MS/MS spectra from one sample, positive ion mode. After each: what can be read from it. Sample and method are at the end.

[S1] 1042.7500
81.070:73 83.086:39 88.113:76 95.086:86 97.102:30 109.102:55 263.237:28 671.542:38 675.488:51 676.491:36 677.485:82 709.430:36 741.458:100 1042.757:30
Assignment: Fragments with one fitting formula: 109.102 C8H13+, 97.102 C7H13+, 95.086 C7H11+, 88.113 C5H14N+, 83.086 C6H11+, 81.070 C6H9+. No formula scored well. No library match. RT 12.8 min.

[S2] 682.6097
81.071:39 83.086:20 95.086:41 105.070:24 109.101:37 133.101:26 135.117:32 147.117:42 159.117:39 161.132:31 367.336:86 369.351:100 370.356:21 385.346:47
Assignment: Ion C45H80NO3+, likely [M+NH4]+ of C45H76O3; structure open. Estimated probability 0.74. RT 12.8 min.
Peaks: 385.346 C27H45O+; 369.351 C27H45+; 367.336 C27H43+; 161.132 C12H17+; 159.117 C12H15+; 147.117 C11H15+; 135.117 C10H15+; 133.101 C10H13+; 109.101 C8H13+; 105.070 C8H9+; 95.086 C7H11+; 83.086 C6H11+; 81.071 C6H9+

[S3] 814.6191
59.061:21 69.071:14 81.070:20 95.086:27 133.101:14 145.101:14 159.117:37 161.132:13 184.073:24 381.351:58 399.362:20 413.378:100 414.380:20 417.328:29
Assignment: Fragments with one fitting formula: 161.132 C12H17+, 159.117 C12H15+, 145.101 C11H13+, 133.101 C10H13+, 95.086 C7H11+, 81.070 C6H9+, 69.071 C5H9+, 59.061 C2H7N2+. No formula scored well. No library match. RT 12.8 min.

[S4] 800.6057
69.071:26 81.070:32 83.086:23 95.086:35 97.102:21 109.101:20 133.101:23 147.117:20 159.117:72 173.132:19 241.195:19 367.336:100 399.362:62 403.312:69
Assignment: Fragments with one fitting formula: 173.132 C13H17+, 159.117 C12H15+, 147.117 C11H15+, 133.101 C10H13+, 109.101 C8H13+, 97.102 C7H13+, 95.086 C7H11+, 83.086 C6H11+, 81.070 C6H9+, 69.071 C5H9+. No formula scored well. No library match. RT 12.8 min.

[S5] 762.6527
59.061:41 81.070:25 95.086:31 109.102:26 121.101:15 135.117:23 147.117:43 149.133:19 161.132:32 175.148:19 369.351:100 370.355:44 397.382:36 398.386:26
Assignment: Fragments with one fitting formula: 161.132 C12H17+, 149.133 C11H17+, 147.117 C11H15+, 135.117 C10H15+, 121.101 C9H13+, 109.102 C8H13+, 95.086 C7H11+, 81.070 C6H9+, 59.061 C2H7N2+. No formula scored well. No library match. RT 12.8 min.

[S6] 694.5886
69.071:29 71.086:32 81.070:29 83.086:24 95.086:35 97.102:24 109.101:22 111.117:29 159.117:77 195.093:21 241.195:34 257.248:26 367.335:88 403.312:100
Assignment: Ion C43H81ClNO3+, likely [M+NH4]+ of C43H77ClO3; structure open. Likely class: Steroids and steroid derivatives. Estimated probability 0.80. RT 12.8 min.
Structure candidates for C43H77ClO3 [M+NH4]+, most likely first: CCCCCCCCCCCCCCCC(=O)OC1CCC2(C)C3CCC4(C)C(C(C)CCCC(C)C)CCC4C3CC(Cl)C2(O)C1 (in silico) (11%); CCCCCCCCCCCCCCCC(=O)OC1CC2C3CCC(C(C)CCCC(C)C)C3(C)CCC2C2(C)CCC(Cl)CC12O (in silico) (4%); none of these (85%)
Peaks: 367.335 C27H43+; 257.248 C16H33O2+; 241.195 C18H25+; 195.093 C12H16Cl+; 159.117 C12H15+; 111.117 C8H15+; 109.101 C8H13+; 97.102 C7H13+; 95.086 C7H11+; 83.086 C6H11+; 81.070 C6H9+; 71.086 C5H11+; 69.071 C5H9+

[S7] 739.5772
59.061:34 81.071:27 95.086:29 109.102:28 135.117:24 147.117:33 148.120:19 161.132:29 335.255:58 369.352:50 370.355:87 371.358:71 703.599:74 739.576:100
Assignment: Fragments with one fitting formula: 161.132 C12H17+, 147.117 C11H15+, 135.117 C10H15+, 109.102 C8H13+, 95.086 C7H11+, 81.071 C6H9+, 59.061 C2H7N2+. No formula scored well. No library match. RT 12.8 min.

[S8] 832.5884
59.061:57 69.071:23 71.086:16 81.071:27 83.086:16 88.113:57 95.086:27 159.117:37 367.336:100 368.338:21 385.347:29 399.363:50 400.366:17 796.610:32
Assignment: Fragments with one fitting formula: 159.117 C12H15+, 95.086 C7H11+, 88.113 C5H14N+, 83.086 C6H11+, 81.071 C6H9+, 71.086 C5H11+, 69.071 C5H9+, 59.061 C2H7N2+. No formula scored well. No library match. RT 12.8 min.

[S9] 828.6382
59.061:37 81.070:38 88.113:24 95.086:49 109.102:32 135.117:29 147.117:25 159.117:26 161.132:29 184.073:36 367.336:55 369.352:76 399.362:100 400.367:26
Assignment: Fragments with one fitting formula: 161.132 C12H17+, 159.117 C12H15+, 147.117 C11H15+, 135.117 C10H15+, 109.102 C8H13+, 95.086 C7H11+, 88.113 C5H14N+, 81.070 C6H9+, 59.061 C2H7N2+. No formula scored well. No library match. RT 12.8 min.

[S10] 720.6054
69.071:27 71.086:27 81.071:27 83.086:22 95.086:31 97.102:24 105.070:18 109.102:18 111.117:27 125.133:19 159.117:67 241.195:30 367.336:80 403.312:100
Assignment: Fragments with one fitting formula: 159.117 C12H15+, 125.133 C9H17+, 111.117 C8H15+, 109.102 C8H13+, 105.070 C8H9+, 97.102 C7H13+, 95.086 C7H11+, 83.086 C6H11+, 81.071 C6H9+, 71.086 C5H11+, 69.071 C5H9+. Tentative formulas, best first: C44H83NO4P+, score 0.09. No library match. RT 12.8 min.

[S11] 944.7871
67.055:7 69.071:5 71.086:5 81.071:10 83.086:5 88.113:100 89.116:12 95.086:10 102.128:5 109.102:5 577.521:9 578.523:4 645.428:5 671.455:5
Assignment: Ion formula probably C56H107NNaO8+. This ion alone may not settle the call. Estimated probability 0.61. RT 12.9 min.
Peaks: 109.102 C8H13+; 102.128 C6H16N+; 95.086 C7H11+; 88.113 C5H14N+; 83.086 C6H11+; 81.071 C6H9+; 71.086 C5H11+; 69.071 C5H9+; 67.055 C5H7+

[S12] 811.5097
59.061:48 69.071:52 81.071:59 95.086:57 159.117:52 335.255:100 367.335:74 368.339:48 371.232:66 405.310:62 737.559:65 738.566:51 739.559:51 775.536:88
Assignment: Precursor loses HCl to 775.536. Fragments with one fitting formula: 159.117 C12H15+, 95.086 C7H11+, 81.071 C6H9+, 69.071 C5H9+, 59.061 C2H7N2+. No formula scored well. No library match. RT 12.9 min.

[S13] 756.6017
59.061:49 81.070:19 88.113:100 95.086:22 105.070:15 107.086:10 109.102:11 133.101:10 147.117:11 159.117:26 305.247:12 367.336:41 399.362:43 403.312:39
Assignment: Fragments with one fitting formula: 159.117 C12H15+, 147.117 C11H15+, 133.101 C10H13+, 109.102 C8H13+, 107.086 C8H11+, 105.070 C8H9+, 95.086 C7H11+, 88.113 C5H14N+, 81.070 C6H9+, 59.061 C2H7N2+. No formula scored well. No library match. RT 12.9 min.

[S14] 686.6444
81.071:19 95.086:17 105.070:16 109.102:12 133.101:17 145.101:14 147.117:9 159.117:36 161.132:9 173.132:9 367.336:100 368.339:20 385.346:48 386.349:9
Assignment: [M+NH4]+ of C45H80O3; a weak lead is CCCCCCCCCCCCCCCCCC(=O)OC1CCC2(C)C3CCC4(C)C(C(C)CCCC(C)C)CCC4C3CC3OC32C1 or something close to it. Estimated probability 0.52. RT 12.9 min.
Structure candidates for C45H80O3 [M+NH4]+, most likely first: CCCCCCCCCCCCCCCCCC(=O)OC1CCC2(C)C3CCC4(C)C(C(C)CCCC(C)C)CCC4C3CC3OC32C1 (19%); CCCCCCCCCCCCCCCCCC(=O)OC1CC(O)CC2=CCC3C4CCC(C(C)CCCC(C)C)C4(C)CCC3C21C (8%); CCCCCCCCCCCCCCCCCC(=O)OC1CCC2(C)C(=CC(O)C3C2CCC2(C)C(C(C)CCCC(C)C)CCC32)C1 (5%); none of these (68%)
Peaks: 385.346 C27H45O+; 367.336 C27H43+; 173.132 C13H17+; 161.132 C12H17+; 159.117 C12H15+; 147.117 C11H15+; 145.101 C11H13+; 133.101 C10H13+; 109.102 C8H13+; 105.070 C8H9+; 95.086 C7H11+; 81.071 C6H9+

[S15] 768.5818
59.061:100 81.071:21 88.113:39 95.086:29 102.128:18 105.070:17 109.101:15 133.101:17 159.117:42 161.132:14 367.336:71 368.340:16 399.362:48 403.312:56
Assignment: Fragments with one fitting formula: 161.132 C12H17+, 159.117 C12H15+, 133.101 C10H13+, 109.101 C8H13+, 105.070 C8H9+, 102.128 C6H16N+, 95.086 C7H11+, 88.113 C5H14N+, 81.071 C6H9+, 59.061 C2H7N2+. No formula scored well. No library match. RT 12.9 min.

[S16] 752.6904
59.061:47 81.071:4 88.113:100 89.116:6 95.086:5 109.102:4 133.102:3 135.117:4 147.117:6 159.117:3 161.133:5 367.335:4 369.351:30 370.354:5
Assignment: Ion formula probably C50H90NO3+. Estimated probability 0.74. RT 12.9 min.
Peaks: 369.351 C27H45+; 161.133 C12H17+; 147.117 C11H15+; 109.102 C8H13+; 95.086 C7H11+

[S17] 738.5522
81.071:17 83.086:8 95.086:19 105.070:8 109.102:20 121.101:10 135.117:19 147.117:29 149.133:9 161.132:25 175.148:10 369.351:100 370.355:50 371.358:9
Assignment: Fragments with one fitting formula: 161.132 C12H17+, 149.133 C11H17+, 147.117 C11H15+, 135.117 C10H15+, 121.101 C9H13+, 109.102 C8H13+, 105.070 C8H9+, 95.086 C7H11+, 83.086 C6H11+, 81.071 C6H9+. No formula scored well. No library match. RT 12.9 min.

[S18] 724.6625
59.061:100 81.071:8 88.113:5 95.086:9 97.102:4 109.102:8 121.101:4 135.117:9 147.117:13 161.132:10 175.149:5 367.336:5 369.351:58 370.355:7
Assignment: Composition C48H86NO3+; not identified further. Much of the strong signal is not assigned to this ion. RT 12.9 min.

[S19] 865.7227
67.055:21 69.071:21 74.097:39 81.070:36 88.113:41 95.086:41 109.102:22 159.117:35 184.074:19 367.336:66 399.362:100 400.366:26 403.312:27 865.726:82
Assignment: Ion C54H98NaO6+, likely [M+Na]+ of C54H98O6; structure open. A better scan would help confirm this. Estimated probability 0.85. RT 12.9 min.
Peaks: 865.726 precursor; 159.117 C12H15+; 109.102 C8H13+; 95.086 C7H11+; 81.070 C6H9+; 69.071 C5H9+; 67.055 C5H7+

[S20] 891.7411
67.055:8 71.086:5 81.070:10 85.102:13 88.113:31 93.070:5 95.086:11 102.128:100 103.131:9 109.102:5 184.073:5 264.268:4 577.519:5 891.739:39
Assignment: Composition C56H100NaO6+; not identified further. Much of the strong signal is not assigned to this ion. RT 12.9 min.

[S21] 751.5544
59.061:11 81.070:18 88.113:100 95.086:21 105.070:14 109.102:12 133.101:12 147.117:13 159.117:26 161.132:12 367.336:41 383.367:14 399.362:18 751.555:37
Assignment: Fragments with one fitting formula: 161.132 C12H17+, 159.117 C12H15+, 147.117 C11H15+, 133.101 C10H13+, 109.102 C8H13+, 105.070 C8H9+, 95.086 C7H11+, 88.113 C5H14N+, 81.070 C6H9+, 59.061 C2H7N2+. No formula scored well. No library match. RT 13.0 min.

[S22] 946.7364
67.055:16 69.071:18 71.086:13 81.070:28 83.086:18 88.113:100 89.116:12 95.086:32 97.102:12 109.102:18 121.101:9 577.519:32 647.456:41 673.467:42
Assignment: Fragments with one fitting formula: 121.101 C9H13+, 109.102 C8H13+, 97.102 C7H13+, 95.086 C7H11+, 88.113 C5H14N+, 83.086 C6H11+, 81.070 C6H9+, 71.086 C5H11+, 69.071 C5H9+, 67.055 C5H7+. No formula scored well. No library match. RT 13.0 min.

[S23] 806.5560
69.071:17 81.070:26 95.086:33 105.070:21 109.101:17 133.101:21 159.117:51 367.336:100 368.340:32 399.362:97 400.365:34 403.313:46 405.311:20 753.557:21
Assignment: Fragments with one fitting formula: 159.117 C12H15+, 133.101 C10H13+, 109.101 C8H13+, 105.070 C8H9+, 95.086 C7H11+, 81.070 C6H9+, 69.071 C5H9+. No formula scored well. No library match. RT 13.0 min.

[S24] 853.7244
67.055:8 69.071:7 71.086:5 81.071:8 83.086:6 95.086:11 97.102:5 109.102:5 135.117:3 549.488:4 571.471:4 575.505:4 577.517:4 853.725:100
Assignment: Ion C53H98NaO6+, likely [M+Na]+ of C53H98O6; structure open. Likely class: Glycerolipids. Estimated probability 0.72. RT 13.0 min.
Peaks: 853.725 precursor; 135.117 C10H15+; 109.102 C8H13+; 97.102 C7H13+; 95.086 C7H11+; 83.086 C6H11+; 81.071 C6H9+; 71.086 C5H11+; 69.071 C5H9+; 67.055 C5H7+

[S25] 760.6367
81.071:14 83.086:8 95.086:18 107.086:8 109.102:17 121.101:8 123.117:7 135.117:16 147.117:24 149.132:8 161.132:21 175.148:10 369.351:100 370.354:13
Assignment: Fragments with one fitting formula: 161.132 C12H17+, 149.132 C11H17+, 147.117 C11H15+, 135.117 C10H15+, 123.117 C9H15+, 121.101 C9H13+, 109.102 C8H13+, 107.086 C8H11+, 95.086 C7H11+, 83.086 C6H11+, 81.071 C6H9+. No formula scored well. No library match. RT 13.0 min.

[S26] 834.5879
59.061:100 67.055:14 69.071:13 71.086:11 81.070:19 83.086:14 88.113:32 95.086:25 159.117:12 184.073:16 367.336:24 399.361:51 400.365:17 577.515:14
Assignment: Fragments with one fitting formula: 159.117 C12H15+, 95.086 C7H11+, 88.113 C5H14N+, 83.086 C6H11+, 81.070 C6H9+, 71.086 C5H11+, 69.071 C5H9+, 67.055 C5H7+, 59.061 C2H7N2+. No formula scored well. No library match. RT 13.0 min.

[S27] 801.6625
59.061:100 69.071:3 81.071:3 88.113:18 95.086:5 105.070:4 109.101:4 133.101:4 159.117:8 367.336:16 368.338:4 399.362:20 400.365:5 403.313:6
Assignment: Fragments with one fitting formula: 159.117 C12H15+, 95.086 C7H11+, 88.113 C5H14N+, 59.061 C2H7N2+. No formula scored well. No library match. RT 13.0 min.

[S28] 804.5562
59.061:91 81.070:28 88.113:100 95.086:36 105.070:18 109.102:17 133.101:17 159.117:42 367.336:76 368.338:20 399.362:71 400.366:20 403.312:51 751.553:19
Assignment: Fragments with one fitting formula: 159.117 C12H15+, 133.101 C10H13+, 109.102 C8H13+, 105.070 C8H9+, 95.086 C7H11+, 88.113 C5H14N+, 81.070 C6H9+, 59.061 C2H7N2+. No formula scored well. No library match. RT 13.0 min.

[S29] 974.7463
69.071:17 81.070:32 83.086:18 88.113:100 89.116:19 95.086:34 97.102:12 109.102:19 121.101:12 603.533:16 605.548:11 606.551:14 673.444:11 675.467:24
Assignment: Fragments with one fitting formula: 121.101 C9H13+, 109.102 C8H13+, 97.102 C7H13+, 95.086 C7H11+, 88.113 C5H14N+, 83.086 C6H11+, 81.070 C6H9+, 69.071 C5H9+. No formula scored well. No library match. RT 13.0 min.

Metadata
Species: Homo sapiens
Run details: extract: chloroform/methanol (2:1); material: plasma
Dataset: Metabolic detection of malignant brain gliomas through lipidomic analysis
